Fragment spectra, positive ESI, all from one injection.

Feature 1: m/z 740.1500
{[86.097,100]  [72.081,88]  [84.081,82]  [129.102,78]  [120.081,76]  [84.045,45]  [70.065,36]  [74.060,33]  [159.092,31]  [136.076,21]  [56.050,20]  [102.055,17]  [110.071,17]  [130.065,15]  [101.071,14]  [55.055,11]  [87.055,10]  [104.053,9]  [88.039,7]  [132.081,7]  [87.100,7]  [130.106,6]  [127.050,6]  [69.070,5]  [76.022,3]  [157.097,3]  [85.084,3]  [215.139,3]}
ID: By mass alone: 159.092 C10H11N2+, 120.081 C8H10N+, 86.097 C5H12N+, 84.081 C5H10N+, 84.045 C4H6NO+, 74.060 C3H8NO+, 72.081 C4H10N+, 70.065 C4H8N+. Eluted at 4.0 min.

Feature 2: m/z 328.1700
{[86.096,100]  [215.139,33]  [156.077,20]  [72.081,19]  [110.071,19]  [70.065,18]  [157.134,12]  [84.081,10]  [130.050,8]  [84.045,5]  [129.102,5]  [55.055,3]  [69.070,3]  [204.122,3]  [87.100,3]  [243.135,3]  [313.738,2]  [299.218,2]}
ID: By mass alone: 157.134 C8H17N2O+, 156.077 C6H10N3O2+, 130.050 C5H8NO3+, 110.071 C5H8N3+, 86.096 C5H12N+, 84.081 C5H10N+, 72.081 C4H10N+, 70.065 C4H8N+. Candidate ion formulas, none certain: C11H26N3O8+ (score 0.09, explains 92%). Eluted at 0.9 min.

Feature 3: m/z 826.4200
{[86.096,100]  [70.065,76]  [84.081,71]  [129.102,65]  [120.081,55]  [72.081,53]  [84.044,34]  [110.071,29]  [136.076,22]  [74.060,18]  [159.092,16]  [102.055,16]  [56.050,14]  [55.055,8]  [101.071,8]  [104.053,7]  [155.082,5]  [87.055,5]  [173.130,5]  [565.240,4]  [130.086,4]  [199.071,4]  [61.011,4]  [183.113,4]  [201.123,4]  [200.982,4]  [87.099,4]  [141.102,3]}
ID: By mass alone: 136.076 C8H10NO+, 120.081 C8H10N+, 110.071 C5H8N3+, 86.096 C5H12N+, 84.081 C5H10N+, 84.044 C4H6NO+, 72.081 C4H10N+, 70.065 C4H8N+. Eluted at 4.1 min.

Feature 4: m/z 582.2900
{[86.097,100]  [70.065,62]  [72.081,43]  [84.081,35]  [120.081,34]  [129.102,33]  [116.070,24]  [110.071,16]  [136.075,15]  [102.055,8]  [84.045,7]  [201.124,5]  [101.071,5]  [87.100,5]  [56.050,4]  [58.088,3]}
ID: By mass alone: 136.075 C8H10NO+, 120.081 C8H10N+, 116.070 C5H10NO2+, 110.071 C5H8N3+, 86.097 C5H12N+, 84.081 C5H10N+, 72.081 C4H10N+, 70.065 C4H8N+. Eluted at 4.0 min.

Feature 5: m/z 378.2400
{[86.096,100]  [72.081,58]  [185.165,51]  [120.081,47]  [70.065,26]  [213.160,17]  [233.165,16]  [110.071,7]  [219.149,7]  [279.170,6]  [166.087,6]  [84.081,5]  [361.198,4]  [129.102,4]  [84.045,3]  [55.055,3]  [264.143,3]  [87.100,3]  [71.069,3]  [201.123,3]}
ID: Tentatively Val-Ile-Phe, CCC(C)C(NC(=O)C(N)C(C)C)C(=O)NC(Cc1ccccc1)C(=O)O or a related isomer (C20H31N3O4, [M+H]+). Eluted at 3.1 min.
Structure candidates for C20H31N3O4 [M+H]+, most likely first: 0.19 Val-Leu-Phe, CC(C)CC(NC(=O)C(N)C(C)C)C(=O)NC(Cc1ccccc1)C(=O)O | 0.08 Val-Ile-Phe, CCC(C)C(NC(=O)C(N)C(C)C)C(=O)NC(Cc1ccccc1)C(=O)O | 0.73 not listed

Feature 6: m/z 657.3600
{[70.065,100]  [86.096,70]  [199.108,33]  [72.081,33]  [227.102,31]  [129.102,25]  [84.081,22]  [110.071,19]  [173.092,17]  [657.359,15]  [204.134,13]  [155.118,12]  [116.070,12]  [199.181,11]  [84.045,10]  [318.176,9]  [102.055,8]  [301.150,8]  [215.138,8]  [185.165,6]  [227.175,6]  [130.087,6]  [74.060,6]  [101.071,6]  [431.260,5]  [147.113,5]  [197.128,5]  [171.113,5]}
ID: By mass alone: 173.092 C7H13N2O3+, 155.118 C8H15N2O+, 116.070 C5H10NO2+, 110.071 C5H8N3+, 86.096 C5H12N+, 84.081 C5H10N+, 72.081 C4H10N+, 70.065 C4H8N+. Candidate ion formulas, none certain: C33H49N6O8+ (score 0.11, explains 100%). Eluted at 2.6 min.

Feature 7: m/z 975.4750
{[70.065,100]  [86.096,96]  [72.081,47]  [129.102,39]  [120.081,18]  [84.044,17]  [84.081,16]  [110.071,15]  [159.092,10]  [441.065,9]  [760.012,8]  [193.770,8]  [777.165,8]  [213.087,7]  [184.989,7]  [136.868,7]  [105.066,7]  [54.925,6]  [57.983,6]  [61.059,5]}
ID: By mass alone: 159.092 C10H11N2+, 120.081 C8H10N+, 110.071 C5H8N3+, 86.096 C5H12N+, 84.081 C5H10N+, 84.044 C4H6NO+, 72.081 C4H10N+, 70.065 C4H8N+. Eluted at 3.8 min.

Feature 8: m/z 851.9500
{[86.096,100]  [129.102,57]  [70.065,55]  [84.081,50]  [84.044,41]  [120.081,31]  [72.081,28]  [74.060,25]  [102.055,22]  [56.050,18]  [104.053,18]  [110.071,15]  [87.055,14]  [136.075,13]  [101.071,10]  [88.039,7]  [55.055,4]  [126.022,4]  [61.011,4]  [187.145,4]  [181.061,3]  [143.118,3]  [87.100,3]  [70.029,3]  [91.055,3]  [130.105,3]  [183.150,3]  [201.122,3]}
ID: By mass alone: 120.081 C8H10N+, 102.055 C4H8NO2+, 86.096 C5H12N+, 84.081 C5H10N+, 84.044 C4H6NO+, 74.060 C3H8NO+, 72.081 C4H10N+, 70.065 C4H8N+. Eluted at 4.1 min.

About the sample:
Organism or sample type: Mus musculus
Acquired on: Q Exactive
Method: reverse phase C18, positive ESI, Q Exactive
Extract: methanol-water (1:1)
Material: duodenum
Data set: ABX 3D Mouse Plates 1-16
